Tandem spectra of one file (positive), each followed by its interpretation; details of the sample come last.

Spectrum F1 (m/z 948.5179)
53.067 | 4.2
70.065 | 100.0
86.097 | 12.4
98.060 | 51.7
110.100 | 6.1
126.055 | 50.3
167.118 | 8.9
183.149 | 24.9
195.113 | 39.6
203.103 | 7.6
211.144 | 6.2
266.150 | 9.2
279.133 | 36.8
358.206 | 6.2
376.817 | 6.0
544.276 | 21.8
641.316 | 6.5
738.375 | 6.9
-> Fragments with one fitting formula: 126.055 C6H8NO2+, 98.060 C5H8NO+, 86.097 C5H12N+, 70.065 C4H8N+. Elutes at 3.0 min.

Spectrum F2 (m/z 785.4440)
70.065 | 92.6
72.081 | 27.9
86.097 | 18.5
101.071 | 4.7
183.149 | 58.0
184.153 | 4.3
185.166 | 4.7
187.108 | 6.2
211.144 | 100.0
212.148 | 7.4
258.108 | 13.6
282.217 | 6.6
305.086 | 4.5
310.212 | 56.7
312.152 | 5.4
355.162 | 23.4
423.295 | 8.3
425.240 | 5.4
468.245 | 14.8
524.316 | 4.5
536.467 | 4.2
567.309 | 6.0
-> Best ion formula, uncertain: C40H61N6O10+. Estimated probability 0.59. Elutes at 3.5 min.
Assigned peaks: m/z 70.065 C4H8N+; m/z 72.081 C4H10N+; m/z 86.097 C5H12N+; m/z 101.071 C4H9N2O+; m/z 183.149 C10H19N2O+; m/z 187.108 C8H15N2O3+; m/z 211.144 C11H19N2O2+; m/z 258.108 C10H16N3O5+; m/z 282.217 C15H28N3O2+; m/z 310.212 C16H28N3O3+; m/z 312.152 C9H22N5O7+; m/z 355.162 C15H23N4O6+; m/z 468.245 C21H34N5O7+; m/z 524.316 C23H46N3O10+; m/z 536.467 C34H58N5+

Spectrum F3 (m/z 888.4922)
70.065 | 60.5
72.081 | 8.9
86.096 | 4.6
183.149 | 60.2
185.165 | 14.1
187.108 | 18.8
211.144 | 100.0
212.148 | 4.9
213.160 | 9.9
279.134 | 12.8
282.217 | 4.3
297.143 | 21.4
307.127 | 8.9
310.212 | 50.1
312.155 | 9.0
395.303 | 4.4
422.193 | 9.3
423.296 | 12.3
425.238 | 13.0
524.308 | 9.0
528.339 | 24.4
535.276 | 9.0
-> Best ion formula, uncertain: C41H66N11O11+. Estimated probability 0.51. Elutes at 3.5 min.
Assigned peaks: m/z 70.065 C4H8N+; m/z 72.081 C4H10N+; m/z 86.096 C5H12N+; m/z 183.149 C10H19N2O+; m/z 185.165 C10H21N2O+; m/z 187.108 C8H15N2O3+; m/z 211.144 C11H19N2O2+; m/z 213.160 C11H21N2O2+; m/z 279.134 C14H19N2O4+; m/z 282.217 C15H28N3O2+; m/z 307.127 C11H15N8O3+; m/z 310.212 C16H28N3O3+; m/z 312.155 C14H22N3O5+; m/z 395.303 C21H39N4O3+

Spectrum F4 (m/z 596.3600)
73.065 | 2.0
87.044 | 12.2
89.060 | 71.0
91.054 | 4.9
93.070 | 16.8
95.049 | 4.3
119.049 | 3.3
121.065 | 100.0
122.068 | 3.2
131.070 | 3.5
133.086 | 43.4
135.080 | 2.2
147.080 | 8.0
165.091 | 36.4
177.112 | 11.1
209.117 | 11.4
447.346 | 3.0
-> Likely OCCOCCOCCOCCOCCOCCOCCOCCOCCOCCOCCOc1ccccc1 (C28H50O12, [M+NH4]+). Likely class: Phenol ethers. Estimated probability 0.77. Elutes at 4.2 min.
Assigned peaks: m/z 87.044 C4H7O2+; m/z 89.060 C4H9O2+; m/z 91.054 C7H7+; m/z 93.070 C7H9+; m/z 95.049 C6H7O+; m/z 121.065 C8H9O+; m/z 133.086 C6H13O3+; m/z 147.080 C10H11O+; m/z 165.091 C10H13O2+; m/z 177.112 C8H17O4+; m/z 209.117 C12H17O3+
Candidates for C28H50O12 [M+NH4]+, with the chance of each: OCCOCCOCCOCCOCCOCCOCCOCCOCCOCCOCCOc1ccccc1: 77%; something else: 23%

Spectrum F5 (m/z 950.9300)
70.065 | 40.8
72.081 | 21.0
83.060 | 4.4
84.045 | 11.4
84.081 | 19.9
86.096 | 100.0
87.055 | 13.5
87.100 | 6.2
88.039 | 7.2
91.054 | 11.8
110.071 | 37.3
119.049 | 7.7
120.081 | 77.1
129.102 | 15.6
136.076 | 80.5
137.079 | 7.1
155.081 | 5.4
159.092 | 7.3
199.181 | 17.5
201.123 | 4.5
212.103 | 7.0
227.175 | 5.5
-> Fragments with one fitting formula: 159.092 C10H11N2+, 155.081 C7H11N2O2+, 136.076 C8H10NO+, 129.102 C6H13N2O+, 120.081 C8H10N+, 110.071 C5H8N3+, 91.054 C7H7+, 88.039 C3H6NO2+, 87.055 C3H7N2O+, 86.096 C5H12N+, 84.081 C5H10N+, 84.045 C4H6NO+, 72.081 C4H10N+, 70.065 C4H8N+. Elutes at 4.3 min.

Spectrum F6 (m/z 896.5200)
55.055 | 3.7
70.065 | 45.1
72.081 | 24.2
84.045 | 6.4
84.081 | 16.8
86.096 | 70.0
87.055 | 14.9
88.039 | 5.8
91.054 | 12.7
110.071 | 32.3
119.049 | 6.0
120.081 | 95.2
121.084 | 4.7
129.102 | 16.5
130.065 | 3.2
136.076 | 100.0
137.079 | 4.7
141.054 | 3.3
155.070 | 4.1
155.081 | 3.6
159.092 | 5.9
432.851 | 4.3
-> Fragments with one fitting formula: 159.092 C10H11N2+, 136.076 C8H10NO+, 129.102 C6H13N2O+, 120.081 C8H10N+, 110.071 C5H8N3+, 91.054 C7H7+, 88.039 C3H6NO2+, 87.055 C3H7N2O+, 86.096 C5H12N+, 84.081 C5H10N+, 84.045 C4H6NO+, 72.081 C4H10N+, 70.065 C4H8N+. Elutes at 4.4 min.

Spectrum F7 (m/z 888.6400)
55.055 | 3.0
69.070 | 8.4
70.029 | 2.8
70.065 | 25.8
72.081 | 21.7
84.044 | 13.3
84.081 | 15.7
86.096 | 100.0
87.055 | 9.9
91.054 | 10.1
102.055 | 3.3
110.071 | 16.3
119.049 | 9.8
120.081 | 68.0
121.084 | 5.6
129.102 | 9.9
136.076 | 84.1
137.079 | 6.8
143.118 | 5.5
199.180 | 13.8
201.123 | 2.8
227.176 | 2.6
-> Fragments with one fitting formula: 136.076 C8H10NO+, 129.102 C6H13N2O+, 120.081 C8H10N+, 110.071 C5H8N3+, 91.054 C7H7+, 87.055 C3H7N2O+, 86.096 C5H12N+, 84.081 C5H10N+, 84.044 C4H6NO+, 72.081 C4H10N+, 70.065 C4H8N+, 69.070 C5H9+. Elutes at 4.6 min.

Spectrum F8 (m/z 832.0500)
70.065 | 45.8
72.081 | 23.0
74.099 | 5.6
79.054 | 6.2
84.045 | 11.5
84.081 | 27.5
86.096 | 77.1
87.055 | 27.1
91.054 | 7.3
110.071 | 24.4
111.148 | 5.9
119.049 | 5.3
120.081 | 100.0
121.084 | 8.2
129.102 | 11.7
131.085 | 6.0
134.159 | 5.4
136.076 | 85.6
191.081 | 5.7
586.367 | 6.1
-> Fragments with one fitting formula: 136.076 C8H10NO+, 131.085 C10H11+, 120.081 C8H10N+, 110.071 C5H8N3+, 91.054 C7H7+, 87.055 C3H7N2O+, 86.096 C5H12N+, 84.081 C5H10N+, 84.045 C4H6NO+, 79.054 C6H7+, 72.081 C4H10N+, 70.065 C4H8N+. Elutes at 4.6 min.

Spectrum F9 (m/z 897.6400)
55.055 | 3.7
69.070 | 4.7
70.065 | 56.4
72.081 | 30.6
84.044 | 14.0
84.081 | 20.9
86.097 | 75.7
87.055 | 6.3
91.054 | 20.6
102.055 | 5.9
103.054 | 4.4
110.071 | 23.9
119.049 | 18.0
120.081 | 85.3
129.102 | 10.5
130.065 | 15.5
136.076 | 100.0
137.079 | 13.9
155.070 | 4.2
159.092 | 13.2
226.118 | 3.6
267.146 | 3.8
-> Fragments with one fitting formula: 159.092 C10H11N2+, 136.076 C8H10NO+, 130.065 C9H8N+, 120.081 C8H10N+, 110.071 C5H8N3+, 102.055 C4H8NO2+, 91.054 C7H7+, 87.055 C3H7N2O+, 86.097 C5H12N+, 84.081 C5H10N+, 84.044 C4H6NO+, 72.081 C4H10N+, 70.065 C4H8N+. Elutes at 4.6 min.

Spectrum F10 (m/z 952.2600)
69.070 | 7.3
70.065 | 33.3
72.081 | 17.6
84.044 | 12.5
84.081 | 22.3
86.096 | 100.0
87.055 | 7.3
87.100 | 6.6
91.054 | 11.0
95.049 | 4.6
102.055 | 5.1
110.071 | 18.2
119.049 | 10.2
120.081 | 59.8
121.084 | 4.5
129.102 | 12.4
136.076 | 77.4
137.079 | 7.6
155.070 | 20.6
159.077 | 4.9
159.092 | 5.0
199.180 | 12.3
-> Fragments with one fitting formula: 159.092 C10H11N2+, 155.070 C8H11O3+, 136.076 C8H10NO+, 120.081 C8H10N+, 102.055 C4H8NO2+, 91.054 C7H7+, 87.055 C3H7N2O+, 86.096 C5H12N+, 84.081 C5H10N+, 84.044 C4H6NO+, 72.081 C4H10N+, 70.065 C4H8N+, 69.070 C5H9+. Elutes at 4.7 min.

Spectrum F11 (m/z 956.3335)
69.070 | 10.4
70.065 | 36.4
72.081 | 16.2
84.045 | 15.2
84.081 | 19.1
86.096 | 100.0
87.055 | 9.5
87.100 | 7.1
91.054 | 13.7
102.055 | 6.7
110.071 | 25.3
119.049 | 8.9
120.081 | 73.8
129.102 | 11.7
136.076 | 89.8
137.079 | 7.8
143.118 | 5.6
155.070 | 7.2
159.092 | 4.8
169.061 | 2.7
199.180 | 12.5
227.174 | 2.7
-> Fragments with one fitting formula: 155.070 C8H11O3+, 143.118 C7H15N2O+, 136.076 C8H10NO+, 120.081 C8H10N+, 110.071 C5H8N3+, 102.055 C4H8NO2+, 91.054 C7H7+, 87.055 C3H7N2O+, 86.096 C5H12N+, 84.081 C5H10N+, 84.045 C4H6NO+, 72.081 C4H10N+, 70.065 C4H8N+, 69.070 C5H9+. Elutes at 4.7 min.

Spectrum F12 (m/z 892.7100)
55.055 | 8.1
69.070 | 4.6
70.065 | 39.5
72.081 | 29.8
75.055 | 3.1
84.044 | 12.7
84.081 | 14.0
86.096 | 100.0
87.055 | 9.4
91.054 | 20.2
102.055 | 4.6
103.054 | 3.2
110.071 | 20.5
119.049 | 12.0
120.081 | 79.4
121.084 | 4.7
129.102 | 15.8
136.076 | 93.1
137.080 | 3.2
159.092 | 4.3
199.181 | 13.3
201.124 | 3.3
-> Fragments with one fitting formula: 136.076 C8H10NO+, 129.102 C6H13N2O+, 120.081 C8H10N+, 91.054 C7H7+, 87.055 C3H7N2O+, 86.096 C5H12N+, 84.081 C5H10N+, 84.044 C4H6NO+, 72.081 C4H10N+, 70.065 C4H8N+, 55.055 C4H7+. Elutes at 4.7 min.

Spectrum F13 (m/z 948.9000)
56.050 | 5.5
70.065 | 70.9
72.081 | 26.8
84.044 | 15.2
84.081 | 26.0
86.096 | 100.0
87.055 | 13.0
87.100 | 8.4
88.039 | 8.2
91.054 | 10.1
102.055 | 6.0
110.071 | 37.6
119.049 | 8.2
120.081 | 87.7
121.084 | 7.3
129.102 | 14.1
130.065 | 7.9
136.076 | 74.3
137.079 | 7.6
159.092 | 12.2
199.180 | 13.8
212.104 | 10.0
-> Fragments with one fitting formula: 159.092 C10H11N2+, 136.076 C8H10NO+, 130.065 C9H8N+, 129.102 C6H13N2O+, 120.081 C8H10N+, 110.071 C5H8N3+, 102.055 C4H8NO2+, 91.054 C7H7+, 88.039 C3H6NO2+, 87.055 C3H7N2O+, 86.096 C5H12N+, 84.081 C5H10N+, 84.044 C4H6NO+, 72.081 C4H10N+, 70.065 C4H8N+, 56.050 C3H6N+. Elutes at 4.9 min.

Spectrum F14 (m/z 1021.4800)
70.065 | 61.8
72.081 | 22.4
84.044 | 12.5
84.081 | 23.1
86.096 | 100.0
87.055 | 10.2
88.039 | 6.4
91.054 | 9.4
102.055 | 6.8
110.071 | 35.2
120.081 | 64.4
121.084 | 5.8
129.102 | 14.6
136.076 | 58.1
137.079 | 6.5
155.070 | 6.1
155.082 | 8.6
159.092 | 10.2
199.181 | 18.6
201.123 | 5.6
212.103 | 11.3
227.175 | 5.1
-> Fragments with one fitting formula: 159.092 C10H11N2+, 155.082 C7H11N2O2+, 136.076 C8H10NO+, 120.081 C8H10N+, 110.071 C5H8N3+, 102.055 C4H8NO2+, 91.054 C7H7+, 88.039 C3H6NO2+, 87.055 C3H7N2O+, 86.096 C5H12N+, 84.081 C5H10N+, 84.044 C4H6NO+, 72.081 C4H10N+, 70.065 C4H8N+. Elutes at 5.0 min.

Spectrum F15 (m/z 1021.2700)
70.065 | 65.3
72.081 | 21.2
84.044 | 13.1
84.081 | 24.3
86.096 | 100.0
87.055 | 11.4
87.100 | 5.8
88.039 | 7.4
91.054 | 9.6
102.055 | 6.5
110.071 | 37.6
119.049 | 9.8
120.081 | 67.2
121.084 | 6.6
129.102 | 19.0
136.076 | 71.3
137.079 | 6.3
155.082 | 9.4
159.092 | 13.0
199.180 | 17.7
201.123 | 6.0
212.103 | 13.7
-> Fragments with one fitting formula: 159.092 C10H11N2+, 155.082 C7H11N2O2+, 136.076 C8H10NO+, 129.102 C6H13N2O+, 120.081 C8H10N+, 110.071 C5H8N3+, 102.055 C4H8NO2+, 91.054 C7H7+, 88.039 C3H6NO2+, 87.055 C3H7N2O+, 86.096 C5H12N+, 84.081 C5H10N+, 84.044 C4H6NO+, 72.081 C4H10N+, 70.065 C4H8N+. Elutes at 5.0 min.

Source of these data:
Organism or sample type: Homo sapiens
Instrument: Q Exactive
Study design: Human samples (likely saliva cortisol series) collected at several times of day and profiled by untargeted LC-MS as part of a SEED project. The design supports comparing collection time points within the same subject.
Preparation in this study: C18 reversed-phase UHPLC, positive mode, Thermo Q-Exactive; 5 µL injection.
Sample: time: 19:00; method: C18 reversed-phase, positive mode, Q Exactive
Project: SEED - - part 1 Jan 2018
Keywords: SEED, Human
